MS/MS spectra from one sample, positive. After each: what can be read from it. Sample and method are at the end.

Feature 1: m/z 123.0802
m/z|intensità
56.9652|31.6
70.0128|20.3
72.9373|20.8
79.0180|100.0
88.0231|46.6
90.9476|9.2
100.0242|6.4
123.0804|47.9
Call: Likely formula C8H10O ([M+H]+, ion C8H11O+). Observed at 7.0 min.

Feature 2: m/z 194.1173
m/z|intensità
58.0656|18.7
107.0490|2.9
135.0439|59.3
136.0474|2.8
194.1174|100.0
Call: [M]+ of C11H16NO2; best candidate, uncertain: (4-carboxyphenyl)methyl-trimethylazanium, C[N+](C)(C)Cc1ccc(C(=O)O)cc1. Observed at 7.1 min.
Assigned peaks: 58.0656 = C3H8N+ | 107.0490 = C7H7O+ (loss of C4H9NO) | 135.0439 = C8H7O2+ (loss of C3H9N) | 194.1174 = C11H16NO2+ precursor
Possible structures for C11H16NO2 [M]+ (probability): (4-carboxyphenyl)methyl-trimethylazanium, C[N+](C)(C)Cc1ccc(C(=O)O)cc1 (0.58) | (3-carboxyphenyl)methyl-trimethylazanium, C[N+](C)(C)Cc1cccc(C(=O)O)c1 (0.06) | none of these (0.36)

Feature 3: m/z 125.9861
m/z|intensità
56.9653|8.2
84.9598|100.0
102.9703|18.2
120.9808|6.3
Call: Reads as calcium adduct ion (CaC3H4NO2+). Observed at 7.2 min.

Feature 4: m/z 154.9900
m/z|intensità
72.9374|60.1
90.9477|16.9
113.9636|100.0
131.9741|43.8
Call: Reads as inorganic or metal-containing ion. Observed at 7.5 min.

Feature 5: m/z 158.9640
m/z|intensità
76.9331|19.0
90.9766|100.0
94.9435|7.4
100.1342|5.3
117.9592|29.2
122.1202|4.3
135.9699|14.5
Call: Reads as inorganic or metal-containing ion. Observed at 7.5 min.

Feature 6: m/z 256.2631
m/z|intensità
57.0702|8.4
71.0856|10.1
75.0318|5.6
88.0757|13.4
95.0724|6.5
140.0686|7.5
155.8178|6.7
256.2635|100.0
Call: Tentatively 4-Dodecylmorpholine, CCCCCCCCCCCCN1CCOCC1 or a related isomer (C16H33NO, [M+H]+). Observed at 7.5 min.
Assigned peaks: 57.0702 = C4H9+ | 71.0856 = C5H11+ | 88.0757 = C4H10NO+ | 256.2635 = C16H34NO+ precursor
Possible structures for C16H33NO [M+H]+ (probability): 4-Dodecylmorpholine, CCCCCCCCCCCCN1CCOCC1 (0.54) | 4-(6-methylundecan-6-yl)morpholine, CCCCCC(C)(CCCCC)N1CCOCC1 (0.04) | none of these (0.42)

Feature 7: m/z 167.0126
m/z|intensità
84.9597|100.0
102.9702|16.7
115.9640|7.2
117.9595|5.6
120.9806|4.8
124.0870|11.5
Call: Reads as inorganic or metal-containing ion. Observed at 7.5 min.

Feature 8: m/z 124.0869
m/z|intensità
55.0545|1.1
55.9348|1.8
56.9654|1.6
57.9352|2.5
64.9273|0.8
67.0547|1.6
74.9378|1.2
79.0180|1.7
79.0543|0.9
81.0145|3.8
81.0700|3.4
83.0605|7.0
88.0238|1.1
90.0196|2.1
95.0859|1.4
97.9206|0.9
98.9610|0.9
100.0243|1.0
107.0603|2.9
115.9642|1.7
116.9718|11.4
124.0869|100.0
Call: The ion is C6H10N3+. Observed at 7.5 min.

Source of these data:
Acquired on: Q Exactive
Study design: Fecal extracts from rhinoceroses were profiled by untargeted LC-MS/MS. Samples come from two sites (a US zoo and a population) and span several collection dates, with blanks, QC and standards included.
Method: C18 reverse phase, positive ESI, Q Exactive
Run type: blank
Project: SD Zoo - Rhino fecal samples 2019
